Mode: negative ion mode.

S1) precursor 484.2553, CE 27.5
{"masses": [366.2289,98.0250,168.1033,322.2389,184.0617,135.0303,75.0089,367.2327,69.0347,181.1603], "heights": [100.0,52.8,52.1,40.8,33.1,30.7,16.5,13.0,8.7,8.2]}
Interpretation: Best ion formula, uncertain: C24H38NO9-. (p = 0.54).
Annotated peaks: 69.0347: C4H5O-; 75.0089: C2H3O3-; 98.0250: C4H4NO2-; 135.0303: C4H7O5-; 168.1033: C9H14NO2-; 181.1603: C12H21O-; 184.0617: C8H10NO4-; 322.2389: C19H32NO3-; 366.2289: C20H32NO5-

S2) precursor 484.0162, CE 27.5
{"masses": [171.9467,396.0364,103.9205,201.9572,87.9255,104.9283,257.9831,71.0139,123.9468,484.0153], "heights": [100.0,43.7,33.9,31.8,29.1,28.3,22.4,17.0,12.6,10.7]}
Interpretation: Reads as inorganic or metal-containing ion. (p = 0.80).

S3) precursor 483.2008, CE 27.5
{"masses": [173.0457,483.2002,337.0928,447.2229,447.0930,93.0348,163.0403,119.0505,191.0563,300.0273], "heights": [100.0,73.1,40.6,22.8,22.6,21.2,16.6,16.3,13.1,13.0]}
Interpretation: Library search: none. Ranked ion formulas (unconfirmed): C27H31O8- 0.43. Fragments with one fitting formula: 93.0348 C6H5O-. Commonly read as 93.0348 (phenolate), though other structures fit.

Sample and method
Organism listed for the study: Houttuynia cordata
MS platform: Q Exactive
Study: Reference metabolome of Houttuynia cordata, several tissues, redundant spectra removed
